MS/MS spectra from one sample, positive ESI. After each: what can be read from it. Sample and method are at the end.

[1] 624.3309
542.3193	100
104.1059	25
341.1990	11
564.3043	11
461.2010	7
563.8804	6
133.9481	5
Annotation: Neutral losses: C2H4O2 to 564.3043. By mass alone: 104.1059 C5H14NO+. Commonly read as 104.1059 (choline), though other structures fit. No confident formula. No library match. Retention 206 s.

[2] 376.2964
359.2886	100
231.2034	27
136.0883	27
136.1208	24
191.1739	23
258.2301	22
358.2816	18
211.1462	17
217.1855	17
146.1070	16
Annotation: Neutral losses: H2O to 358.2816. No confident formula. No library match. Retention 159 s.

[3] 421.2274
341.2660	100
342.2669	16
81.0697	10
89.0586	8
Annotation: [M+Na]+ of C18H38O7S; probably 2-[2-(2-dodecoxyethoxy)ethoxy]ethyl hydrogen sulfate, CCCCCCCCCCCCOCCOCCOCCOS(=O)(=O)O or a near isomer. Estimated probability 0.72. Retention 185 s.
Peak assignments: 341.2660: C18H38NaO4+ loss of SO3; 89.0586: C4H9O2+; 81.0697: C6H9+
Possible structures for C18H38O7S [M+Na]+ (probability): 2-[2-(2-dodecoxyethoxy)ethoxy]ethyl hydrogen sulfate, CCCCCCCCCCCCOCCOCCOCCOS(=O)(=O)O: 0.72; not listed: 0.28

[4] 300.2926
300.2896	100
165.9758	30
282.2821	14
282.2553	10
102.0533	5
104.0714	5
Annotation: Likely formula C18H37NO2 ([M+H]+, ion C18H38NO2+). Retention 190 s.

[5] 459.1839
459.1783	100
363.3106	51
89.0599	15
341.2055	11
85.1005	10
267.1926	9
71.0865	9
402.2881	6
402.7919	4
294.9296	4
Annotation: Tentative composition C18H37KNaO7S+. This ion alone may not settle the call. Retention 182 s.

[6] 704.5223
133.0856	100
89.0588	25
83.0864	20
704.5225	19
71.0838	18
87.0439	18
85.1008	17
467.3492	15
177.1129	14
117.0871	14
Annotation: Likely formula C34H70O13 ([M+NH4]+, ion C34H74NO13+). Estimated probability 0.79. Retention 183 s.
Peak assignments: 704.5225: C34H74NO13+ precursor; 177.1129: C8H17O4+; 133.0856: C6H13O3+; 89.0588: C4H9O2+; 87.0439: C4H7O2+; 85.1008: C6H13+; 83.0864: C6H11+
Possible structures for C34H70O13 [M+NH4]+ (probability): CCCCCCCCCCOCCOCCOCCOCCOCCOCCOCCOCCOCCOCCOCCOCCO: 0.46; not listed: 0.54

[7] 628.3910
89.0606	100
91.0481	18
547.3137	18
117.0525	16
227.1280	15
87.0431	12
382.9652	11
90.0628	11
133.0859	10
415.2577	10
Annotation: By mass alone: 89.0606 C4H9O2+, 87.0431 C4H7O2+. Commonly read as 89.0606 (polyethylene glycol unit), though other structures fit. No confident formula. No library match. Retention 43 s.

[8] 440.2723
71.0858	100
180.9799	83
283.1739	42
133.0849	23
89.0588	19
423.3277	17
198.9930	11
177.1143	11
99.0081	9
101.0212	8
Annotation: By mass alone: 99.0081 C4H3O3+, 89.0588 C4H9O2+, 71.0858 C5H11+. Commonly read as 89.0588 (polyethylene glycol unit), though other structures fit. No confident formula. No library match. Retention 183 s.

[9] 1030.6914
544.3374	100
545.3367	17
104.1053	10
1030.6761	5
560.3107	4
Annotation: Tentative composition C48H103N3NaO14P2+. This ion alone may not settle the call. Some main peaks are unassigned, so the spectrum may be mixed. Retention 224 s.

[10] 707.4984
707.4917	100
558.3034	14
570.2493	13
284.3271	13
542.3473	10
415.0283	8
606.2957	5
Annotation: Tentative composition C35H72NaO12+. This ion alone may not settle the call. Retention 203 s.

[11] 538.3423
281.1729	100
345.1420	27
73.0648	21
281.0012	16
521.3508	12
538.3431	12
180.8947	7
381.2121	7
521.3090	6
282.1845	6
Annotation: Composition C29H48NO8+; not identified further. Likely class: Benzene and substituted derivatives. A better scan would help confirm this. Estimated probability 0.92. Retention 167 s.
Peak assignments: 538.3431: C29H48NO8+ precursor; 521.3090: C29H45O8+ loss of NH3; 345.1420: C15H23NO8+•; 282.1845: C19H24NO+; 281.1729: C16H25O4+; 73.0648: C4H9O+

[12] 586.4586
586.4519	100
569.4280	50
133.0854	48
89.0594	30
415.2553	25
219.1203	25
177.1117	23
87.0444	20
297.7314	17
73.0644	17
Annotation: Likely formula C29H60O10 ([M+NH4]+, ion C29H64NO10+). A better scan would help confirm this. Estimated probability 0.83. Retention 196 s.
Peak assignments: 586.4519: C29H64NO10+ precursor; 569.4280: C29H61O10+ loss of NH3; 415.2553: C18H39O10+ loss of C11H25N; 177.1117: C8H17O4+; 133.0854: C6H13O3+; 89.0594: C4H9O2+; 87.0444: C4H7O2+; 73.0644: C4H9O+
Possible structures for C29H60O10 [M+NH4]+ (probability): CCCCCCCCCCCOCCOCCOCCOCCOCCOCCOCCOCCOCCO: 0.44; CCCCCCOCCOCCOCCOCCOCCOCCOCCOCCOCCOCCCCC: 0.03; not listed: 0.53

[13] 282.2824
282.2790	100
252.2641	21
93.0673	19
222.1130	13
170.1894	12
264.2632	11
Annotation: Composition C18H36NO+; not identified further. Retention 209 s.

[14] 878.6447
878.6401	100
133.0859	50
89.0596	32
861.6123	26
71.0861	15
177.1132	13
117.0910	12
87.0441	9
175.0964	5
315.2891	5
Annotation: Tentative composition C43H92NO16+. A better scan would help confirm this. Estimated probability 0.72. Retention 199 s.
Peak assignments: 878.6401: C43H92NO16+ precursor; 861.6123: C43H89O16+ loss of NH3; 315.2891: C19H39O3+; 175.0964: C8H15O4+; 133.0859: C6H13O3+; 117.0910: C6H13O2+; 89.0596: C4H9O2+; 87.0441: C4H7O2+; 71.0861: C5H11+
Possible structures for C43H88O16 [M+NH4]+ (probability): CCCCCCCCCCCCCOCCOCCOCCOCCOCCOCCOCCOCCOCCOCCOCCOCCOCCOCCOCCO: 0.35; not listed: 0.65

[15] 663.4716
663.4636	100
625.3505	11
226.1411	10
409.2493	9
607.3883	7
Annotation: Tentative composition C33H68NaO11+. This ion alone may not settle the call. Retention 207 s.

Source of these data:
Mass spectrometer: 6560 Q-TOF LC/MS
Study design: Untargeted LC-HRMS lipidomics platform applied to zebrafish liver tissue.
Run type: pooled QC
Data set: Lipidomics of zebrafish liver tissues
Tags: lipidomics
